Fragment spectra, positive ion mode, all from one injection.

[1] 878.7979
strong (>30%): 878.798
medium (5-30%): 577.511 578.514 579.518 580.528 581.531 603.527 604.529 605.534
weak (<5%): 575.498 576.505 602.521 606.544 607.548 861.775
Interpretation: Neutral losses: NH3 to 861.775. No formula scored well. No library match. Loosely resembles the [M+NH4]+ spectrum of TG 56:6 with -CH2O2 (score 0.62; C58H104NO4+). Retention 10.4 min.

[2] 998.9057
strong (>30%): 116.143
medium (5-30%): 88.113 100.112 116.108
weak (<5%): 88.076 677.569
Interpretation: Best ion formula, uncertain: C64H118NO6+. What was isolated is the M+2 isotope of that ion. Retention 10.4 min.

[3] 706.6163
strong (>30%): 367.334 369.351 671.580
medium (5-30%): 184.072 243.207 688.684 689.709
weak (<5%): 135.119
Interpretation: Probably CE 20:4;O, C47H76O3, as [M+NH4]+. This scan alone may not settle the call. Retention 9.2 min.
Peaks:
- m/z 671.580 C47H75O2+ (loss of H2O + NH3)
- m/z 369.351 C27H45+

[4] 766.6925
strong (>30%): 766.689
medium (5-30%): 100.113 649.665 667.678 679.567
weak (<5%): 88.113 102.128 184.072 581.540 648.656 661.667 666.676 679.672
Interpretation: Fragments with one fitting formula: 102.128 C6H16N+, 100.113 C6H14N+. No formula scored well. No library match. Retention 9.1 min.

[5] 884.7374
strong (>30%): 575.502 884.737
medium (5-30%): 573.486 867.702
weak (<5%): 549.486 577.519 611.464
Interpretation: Best ion formula, uncertain: C55H98NO7+. Retention 9.5 min.
Peaks:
- m/z 884.737 C55H98NO7+ (precursor)
- m/z 577.519 C37H69O4+
- m/z 575.502 C37H67O4+
- m/z 573.486 C37H65O4+
- m/z 549.486 C35H65O4+

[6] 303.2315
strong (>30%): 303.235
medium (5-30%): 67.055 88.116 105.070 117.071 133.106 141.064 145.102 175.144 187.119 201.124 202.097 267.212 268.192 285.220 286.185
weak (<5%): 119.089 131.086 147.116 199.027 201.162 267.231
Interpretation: The ion is C20H31O2+. Retention 9.1 min.

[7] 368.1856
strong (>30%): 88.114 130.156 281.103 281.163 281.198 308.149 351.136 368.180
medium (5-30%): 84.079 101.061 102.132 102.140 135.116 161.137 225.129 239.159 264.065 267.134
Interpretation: Best ion formula, uncertain: C22H26NO4+. Retention 10.7 min.

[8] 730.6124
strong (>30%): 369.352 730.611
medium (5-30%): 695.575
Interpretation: Probably CE 22:6;O, C49H76O3, as [M+NH4]+. Retention 9.1 min.
Peaks:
- m/z 730.611 C49H80NO3+ (precursor)
- m/z 695.575 C49H75O2+ (loss of H2O + NH3)
- m/z 369.352 C27H45+

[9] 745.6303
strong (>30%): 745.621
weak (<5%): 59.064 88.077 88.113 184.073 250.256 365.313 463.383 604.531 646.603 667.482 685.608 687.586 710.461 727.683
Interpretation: Neutral losses: C2H4O2 to 685.608. Fragments with one fitting formula: 88.113 C5H14N+. No formula scored well. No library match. Retention 9.3 min.

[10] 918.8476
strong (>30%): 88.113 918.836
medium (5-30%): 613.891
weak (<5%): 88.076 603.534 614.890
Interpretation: Best ion formula, uncertain: C58H112NO6+. Retention 10.3 min.
Peaks:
- m/z 603.534 C39H71O4+

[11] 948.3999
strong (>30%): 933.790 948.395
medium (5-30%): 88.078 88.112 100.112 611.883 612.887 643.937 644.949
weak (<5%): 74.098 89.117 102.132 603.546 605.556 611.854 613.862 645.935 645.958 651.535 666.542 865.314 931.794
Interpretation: Fragments with one fitting formula: 100.112 C6H14N+, 88.112 C5H14N+. No formula scored well. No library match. Retention 10.6 min.

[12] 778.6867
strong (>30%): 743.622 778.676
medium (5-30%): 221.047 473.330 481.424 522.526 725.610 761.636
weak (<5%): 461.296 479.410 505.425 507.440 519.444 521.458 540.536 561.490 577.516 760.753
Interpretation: The ion is C48H92NO6+. Retention 9.7 min.

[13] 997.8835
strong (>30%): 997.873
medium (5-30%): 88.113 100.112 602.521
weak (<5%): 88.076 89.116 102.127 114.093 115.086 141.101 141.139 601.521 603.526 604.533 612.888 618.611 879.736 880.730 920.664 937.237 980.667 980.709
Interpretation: Fragments with one fitting formula: 141.139 C8H17N2+, 102.127 C6H16N+, 100.112 C6H14N+, 88.076 C4H10NO+. No formula scored well. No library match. Retention 10.4 min.

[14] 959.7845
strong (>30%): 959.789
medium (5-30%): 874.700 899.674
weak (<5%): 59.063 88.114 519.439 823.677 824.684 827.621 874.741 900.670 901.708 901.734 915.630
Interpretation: Best ion formula, uncertain: C61H103N2O6+. Another ion of the same compound would help confirm this. Retention 9.8 min.

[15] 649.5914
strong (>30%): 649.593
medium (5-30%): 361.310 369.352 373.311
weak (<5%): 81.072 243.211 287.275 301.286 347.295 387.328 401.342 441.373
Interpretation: Tentatively the lipid CE 18:2 (C45H76O2, [M+H]+). Retention 10.6 min.
Peaks:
- m/z 649.593 C45H77O2+ (precursor)
- m/z 441.373 C30H49O2+
- m/z 401.342 C27H45O2+
- m/z 387.328 C26H43O2+
- m/z 373.311 C25H41O2+
- m/z 369.352 C27H45+
- m/z 361.310 C24H41O2+
- m/z 347.295 C23H39O2+
- m/z 287.275 C21H35+
- m/z 243.211 C18H27+

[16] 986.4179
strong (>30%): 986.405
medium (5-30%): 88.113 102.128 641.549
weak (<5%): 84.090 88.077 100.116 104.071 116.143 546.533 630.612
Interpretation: Fragments with one fitting formula: 116.143 C7H18N+, 104.071 C4H10NO2+, 102.128 C6H16N+, 88.113 C5H14N+. No formula scored well. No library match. Retention 10.4 min.

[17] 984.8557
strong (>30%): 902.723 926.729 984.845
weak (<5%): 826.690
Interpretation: Best ion formula, uncertain: C60H115NNaO7+. Another ion of the same compound would help confirm this. Retention 10.0 min.

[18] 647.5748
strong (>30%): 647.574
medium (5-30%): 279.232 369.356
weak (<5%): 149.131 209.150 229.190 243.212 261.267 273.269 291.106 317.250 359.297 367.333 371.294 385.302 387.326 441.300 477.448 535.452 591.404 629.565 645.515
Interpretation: The ion is C45H75O2+. This scan alone may not settle the call. Retention 9.2 min.

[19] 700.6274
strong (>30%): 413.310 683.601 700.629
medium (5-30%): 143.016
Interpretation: Tentatively octadecyl 3-(3-octadecoxy-3-oxopropyl)sulfanylpropanoate, CCCCCCCCCCCCCCCCCCOC(=O)CCSCCC(=O)OCCCCCCCCCCCCCCCCCC or a related isomer (C42H82O4S, [M+NH4]+). Retention 9.9 min.
Peaks:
- m/z 700.629 C42H86NO4S+ (precursor)
- m/z 683.601 C42H83O4S+ (loss of NH3)
- m/z 143.016 C6H7O2S+
Candidates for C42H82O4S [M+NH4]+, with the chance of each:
- 0.52 octadecyl 3-(3-octadecoxy-3-oxopropyl)sulfanylpropanoate, CCCCCCCCCCCCCCCCCCOC(=O)CCSCCC(=O)OCCCCCCCCCCCCCCCCCC
- 0.11 CC(C)CCCCCCCCCCCCCCCOC(=O)CCSCCC(=O)OCCCCCCCCCCCCCCCC(C)C
- 0.37 none of these

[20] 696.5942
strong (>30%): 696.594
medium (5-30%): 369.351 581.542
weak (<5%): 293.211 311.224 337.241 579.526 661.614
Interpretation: Best ion formula, uncertain: C45H78NO4+. Class: Steroids and steroid derivatives. Retention 9.2 min.
Peaks:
- m/z 696.594 C45H78NO4+ (precursor)
- m/z 369.351 C27H45+
- m/z 311.224 C18H31O4+
- m/z 293.211 C18H29O3+

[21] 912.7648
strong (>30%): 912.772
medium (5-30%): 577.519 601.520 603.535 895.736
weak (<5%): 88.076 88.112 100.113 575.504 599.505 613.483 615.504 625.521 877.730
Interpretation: Best ion formula, uncertain: C57H102NO7+. Retention 9.8 min.
Peaks:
- m/z 912.772 C57H102NO7+ (precursor)
- m/z 895.736 C57H99O7+ (loss of NH3)
- m/z 877.730 C57H97O6+ (loss of H2O + NH3)
- m/z 625.521 C41H69O4+
- m/z 613.483 C39H65O5+
- m/z 603.535 C39H71O4+
- m/z 601.520 C39H69O4+
- m/z 599.505 C39H67O4+
- m/z 577.519 C37H69O4+
- m/z 575.504 C37H67O4+

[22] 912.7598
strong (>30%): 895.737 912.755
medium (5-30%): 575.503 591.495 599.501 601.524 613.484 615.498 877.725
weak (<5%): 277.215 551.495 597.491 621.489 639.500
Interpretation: Neutral losses: NH3 to 895.737, H2O + NH3 to 877.725. No formula scored well. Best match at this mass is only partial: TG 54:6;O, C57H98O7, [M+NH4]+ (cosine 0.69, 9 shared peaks). Retention 9.2 min.

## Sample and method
Organism: Homo sapiens
Sample: method: reversed-phase LC-MS, positive mode, QTOF; clinical group: scleroderma, high risk, borderline pulmonary pressures; treatment: peak exercise; material: plasma
Project: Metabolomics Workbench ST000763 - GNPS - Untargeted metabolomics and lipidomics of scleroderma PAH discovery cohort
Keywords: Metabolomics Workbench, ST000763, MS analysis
